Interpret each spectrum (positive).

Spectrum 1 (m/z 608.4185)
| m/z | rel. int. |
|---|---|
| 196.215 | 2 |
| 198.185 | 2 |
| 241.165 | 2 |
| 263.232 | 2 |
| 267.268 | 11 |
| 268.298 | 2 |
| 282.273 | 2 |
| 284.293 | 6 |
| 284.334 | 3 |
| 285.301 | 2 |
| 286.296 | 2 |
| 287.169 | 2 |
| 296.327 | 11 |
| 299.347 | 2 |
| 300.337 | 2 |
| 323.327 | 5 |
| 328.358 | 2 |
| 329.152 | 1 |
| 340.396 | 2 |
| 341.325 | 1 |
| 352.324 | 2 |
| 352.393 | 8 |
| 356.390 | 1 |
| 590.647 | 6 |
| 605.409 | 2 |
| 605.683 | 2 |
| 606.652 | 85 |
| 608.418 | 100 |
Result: Ion formula probably C36H60NNaO3P+. This ion alone may not settle the call. Observed at 582 s.

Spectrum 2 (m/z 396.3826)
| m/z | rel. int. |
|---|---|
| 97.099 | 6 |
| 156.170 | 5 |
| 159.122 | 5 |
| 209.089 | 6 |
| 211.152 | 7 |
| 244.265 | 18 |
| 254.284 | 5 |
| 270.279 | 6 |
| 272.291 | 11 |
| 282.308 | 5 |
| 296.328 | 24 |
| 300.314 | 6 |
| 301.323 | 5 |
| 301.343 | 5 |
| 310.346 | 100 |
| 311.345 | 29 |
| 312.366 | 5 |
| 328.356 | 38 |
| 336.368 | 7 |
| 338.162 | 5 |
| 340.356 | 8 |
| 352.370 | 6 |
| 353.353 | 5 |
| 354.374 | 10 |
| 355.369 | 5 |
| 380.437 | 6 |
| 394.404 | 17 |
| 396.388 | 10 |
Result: Ion formula probably C25H50NO2+. A better scan would help confirm this. Observed at 582 s.

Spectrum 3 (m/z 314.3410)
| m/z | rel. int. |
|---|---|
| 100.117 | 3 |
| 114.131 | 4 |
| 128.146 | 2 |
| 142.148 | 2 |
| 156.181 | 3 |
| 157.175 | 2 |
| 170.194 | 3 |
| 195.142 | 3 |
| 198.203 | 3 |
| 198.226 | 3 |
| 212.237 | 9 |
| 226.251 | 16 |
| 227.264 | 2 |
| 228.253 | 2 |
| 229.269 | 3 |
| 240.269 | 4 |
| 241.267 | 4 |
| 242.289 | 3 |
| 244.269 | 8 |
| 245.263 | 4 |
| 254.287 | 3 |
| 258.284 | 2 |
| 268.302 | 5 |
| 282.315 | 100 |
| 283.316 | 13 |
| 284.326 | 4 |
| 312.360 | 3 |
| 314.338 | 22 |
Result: Mass differences fit CH4O to 282.315. Candidate ion formulas, none certain: C20H44NO+ (score 0.47, explains 37%). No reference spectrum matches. Observed at 586 s.

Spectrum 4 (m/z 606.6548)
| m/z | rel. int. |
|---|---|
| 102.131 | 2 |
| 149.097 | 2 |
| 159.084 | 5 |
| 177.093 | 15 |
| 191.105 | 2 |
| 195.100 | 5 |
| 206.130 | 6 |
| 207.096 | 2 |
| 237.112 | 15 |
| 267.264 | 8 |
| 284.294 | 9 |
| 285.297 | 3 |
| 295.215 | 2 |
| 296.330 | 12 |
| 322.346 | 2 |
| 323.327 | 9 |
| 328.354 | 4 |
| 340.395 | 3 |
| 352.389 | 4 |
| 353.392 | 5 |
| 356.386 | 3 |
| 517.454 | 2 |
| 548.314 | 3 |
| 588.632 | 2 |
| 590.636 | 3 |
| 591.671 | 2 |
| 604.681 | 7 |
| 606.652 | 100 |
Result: Reads as siloxane background ion. A better scan would help confirm this. Estimated probability 0.92. Observed at 592 s.

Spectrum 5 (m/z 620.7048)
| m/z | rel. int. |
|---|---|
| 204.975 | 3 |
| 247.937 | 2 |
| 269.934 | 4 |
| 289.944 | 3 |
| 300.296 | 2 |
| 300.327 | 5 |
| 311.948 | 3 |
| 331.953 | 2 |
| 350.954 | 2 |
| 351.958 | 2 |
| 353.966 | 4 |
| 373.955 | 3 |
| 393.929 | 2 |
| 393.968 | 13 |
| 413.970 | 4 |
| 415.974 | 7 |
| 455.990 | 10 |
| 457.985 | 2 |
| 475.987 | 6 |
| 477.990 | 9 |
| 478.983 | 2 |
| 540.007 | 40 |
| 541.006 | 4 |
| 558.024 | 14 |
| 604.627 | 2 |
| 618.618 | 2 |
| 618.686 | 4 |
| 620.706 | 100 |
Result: Reads as inorganic or metal-containing ion. Estimated probability 0.80. Observed at 594 s.

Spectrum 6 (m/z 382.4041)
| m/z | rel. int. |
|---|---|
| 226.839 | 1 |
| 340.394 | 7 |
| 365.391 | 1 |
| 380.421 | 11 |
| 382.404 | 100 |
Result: Ion formula probably C25H52NO+. Observed at 599 s.

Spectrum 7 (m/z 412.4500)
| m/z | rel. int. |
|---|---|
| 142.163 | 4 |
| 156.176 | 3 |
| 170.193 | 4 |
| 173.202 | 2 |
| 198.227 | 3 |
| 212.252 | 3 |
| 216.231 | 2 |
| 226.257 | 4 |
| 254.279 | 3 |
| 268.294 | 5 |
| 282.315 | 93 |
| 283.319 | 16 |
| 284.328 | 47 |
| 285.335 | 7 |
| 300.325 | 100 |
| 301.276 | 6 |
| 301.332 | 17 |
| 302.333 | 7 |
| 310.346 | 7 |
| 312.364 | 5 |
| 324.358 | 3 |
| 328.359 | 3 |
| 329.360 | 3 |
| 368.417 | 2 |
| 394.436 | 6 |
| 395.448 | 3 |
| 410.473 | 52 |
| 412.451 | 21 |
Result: Ion formula probably C27H58NO+. A better scan would help confirm this. Observed at 600 s.

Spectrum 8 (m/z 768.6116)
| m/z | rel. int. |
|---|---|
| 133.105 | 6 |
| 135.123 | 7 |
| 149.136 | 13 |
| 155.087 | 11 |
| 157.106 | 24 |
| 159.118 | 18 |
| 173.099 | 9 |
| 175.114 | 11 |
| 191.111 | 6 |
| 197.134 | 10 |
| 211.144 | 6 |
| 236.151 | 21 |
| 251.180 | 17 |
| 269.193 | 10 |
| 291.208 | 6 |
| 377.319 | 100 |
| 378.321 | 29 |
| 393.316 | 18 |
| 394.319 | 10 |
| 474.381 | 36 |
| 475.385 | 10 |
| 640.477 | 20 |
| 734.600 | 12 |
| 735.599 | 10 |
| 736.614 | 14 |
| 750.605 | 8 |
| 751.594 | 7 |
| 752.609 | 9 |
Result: Ion formula probably C48H82NO6+. A better scan would help confirm this. Estimated probability 0.69. Observed at 609 s.
Peak assignments: 155.087 C12H11+; 159.118 C12H15+; 197.134 C15H17+; 236.151 C10H22NO5+; 251.180 C19H23+; 269.193 C19H25O+; 377.319 C28H41+; 393.316 C28H41O+; 394.319 C20H44NO6+; 474.381 C26H52NO6+; 640.477 C40H64O6+•; 750.605 C48H80NO5+; 751.594 C48H79O6+

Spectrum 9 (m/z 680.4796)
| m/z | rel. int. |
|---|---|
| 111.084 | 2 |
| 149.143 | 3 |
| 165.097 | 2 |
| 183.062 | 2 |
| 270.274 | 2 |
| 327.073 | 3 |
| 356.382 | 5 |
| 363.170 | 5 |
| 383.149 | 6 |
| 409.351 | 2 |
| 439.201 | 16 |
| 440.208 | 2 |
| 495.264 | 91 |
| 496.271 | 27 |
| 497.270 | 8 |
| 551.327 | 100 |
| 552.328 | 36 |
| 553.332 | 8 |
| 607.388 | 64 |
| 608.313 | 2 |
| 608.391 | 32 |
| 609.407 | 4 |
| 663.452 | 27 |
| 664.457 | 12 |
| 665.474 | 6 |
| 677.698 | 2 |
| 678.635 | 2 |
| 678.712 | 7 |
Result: Ion formula probably C42H67NO4P+. Observed at 617 s.

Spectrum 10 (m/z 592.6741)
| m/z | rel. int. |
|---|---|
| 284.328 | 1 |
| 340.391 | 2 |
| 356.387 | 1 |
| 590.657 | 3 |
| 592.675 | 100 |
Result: Ion formula C41H86N+; adduct and structure open. A better scan would help confirm this. Observed at 620 s.

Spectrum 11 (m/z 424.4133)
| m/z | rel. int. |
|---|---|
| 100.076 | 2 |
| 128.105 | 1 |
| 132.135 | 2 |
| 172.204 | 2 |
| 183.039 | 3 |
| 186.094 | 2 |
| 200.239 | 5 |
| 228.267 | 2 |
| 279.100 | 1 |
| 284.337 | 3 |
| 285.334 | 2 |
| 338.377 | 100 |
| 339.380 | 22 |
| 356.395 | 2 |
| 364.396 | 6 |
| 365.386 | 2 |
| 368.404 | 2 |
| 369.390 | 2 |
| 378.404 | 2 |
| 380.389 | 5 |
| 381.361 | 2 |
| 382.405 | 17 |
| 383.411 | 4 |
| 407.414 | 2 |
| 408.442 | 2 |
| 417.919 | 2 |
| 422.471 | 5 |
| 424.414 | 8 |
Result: Ion formula probably C27H54NO2+. A better scan would help confirm this. Observed at 623 s.

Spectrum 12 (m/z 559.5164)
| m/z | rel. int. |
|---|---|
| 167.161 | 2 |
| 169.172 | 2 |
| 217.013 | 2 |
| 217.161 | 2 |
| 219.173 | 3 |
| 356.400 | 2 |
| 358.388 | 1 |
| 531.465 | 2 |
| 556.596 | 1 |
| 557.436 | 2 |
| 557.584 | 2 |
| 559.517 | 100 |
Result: Ion formula C34H68N2NaO2+; adduct and structure open. This ion alone may not settle the call. Observed at 626 s.

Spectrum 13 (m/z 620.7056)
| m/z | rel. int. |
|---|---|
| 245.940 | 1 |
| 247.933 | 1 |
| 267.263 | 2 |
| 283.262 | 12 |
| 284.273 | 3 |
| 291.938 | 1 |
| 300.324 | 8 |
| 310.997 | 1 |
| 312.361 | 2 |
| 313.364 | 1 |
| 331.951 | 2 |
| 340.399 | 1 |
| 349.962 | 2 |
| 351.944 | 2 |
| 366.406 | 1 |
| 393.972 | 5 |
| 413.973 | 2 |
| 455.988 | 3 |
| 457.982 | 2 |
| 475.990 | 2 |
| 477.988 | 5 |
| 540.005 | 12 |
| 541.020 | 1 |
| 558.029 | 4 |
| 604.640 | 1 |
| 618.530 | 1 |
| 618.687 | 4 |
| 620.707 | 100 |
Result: Reads as inorganic or metal-containing ion. A better scan would help confirm this. Estimated probability 0.78. Observed at 627 s.

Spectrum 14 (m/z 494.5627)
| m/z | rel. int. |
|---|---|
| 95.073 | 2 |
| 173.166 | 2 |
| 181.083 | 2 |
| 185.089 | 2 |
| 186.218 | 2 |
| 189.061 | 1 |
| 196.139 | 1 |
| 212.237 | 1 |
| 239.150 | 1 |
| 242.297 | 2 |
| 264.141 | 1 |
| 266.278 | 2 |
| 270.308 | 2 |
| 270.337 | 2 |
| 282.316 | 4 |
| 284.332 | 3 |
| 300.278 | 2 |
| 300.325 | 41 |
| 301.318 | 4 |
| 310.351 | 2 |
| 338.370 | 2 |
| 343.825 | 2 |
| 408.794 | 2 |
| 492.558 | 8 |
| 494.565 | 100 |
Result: Ion formula probably C34H72N+. A better scan would help confirm this. Observed at 630 s.

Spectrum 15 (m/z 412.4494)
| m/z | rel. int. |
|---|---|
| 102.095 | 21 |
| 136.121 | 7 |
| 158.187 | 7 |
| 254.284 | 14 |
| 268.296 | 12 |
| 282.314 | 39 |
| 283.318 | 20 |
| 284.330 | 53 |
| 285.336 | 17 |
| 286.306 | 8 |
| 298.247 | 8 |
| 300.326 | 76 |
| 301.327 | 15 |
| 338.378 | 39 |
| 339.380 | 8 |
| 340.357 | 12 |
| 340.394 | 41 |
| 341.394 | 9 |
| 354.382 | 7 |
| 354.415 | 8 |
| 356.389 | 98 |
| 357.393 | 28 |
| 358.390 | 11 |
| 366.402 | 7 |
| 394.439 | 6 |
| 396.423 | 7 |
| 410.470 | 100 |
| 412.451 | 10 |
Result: Ion formula probably C27H58NO+. A better scan would help confirm this. Observed at 631 s.

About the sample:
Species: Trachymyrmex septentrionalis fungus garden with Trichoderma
MS platform: impact
Study design: Extracts of Trachymyrmex septentrionalis fungus garden and ants (adults, and treated groups) colonized or treated with three Trichoderma strains, compared with PBS control. The design aims to profile metabolites produced by Trichoderma in fungus gardens.
This injection: material: fungus garden; extract: dichloromethane-methanol 2:1; treatment: Trichoderma sp. JKS1879
Project: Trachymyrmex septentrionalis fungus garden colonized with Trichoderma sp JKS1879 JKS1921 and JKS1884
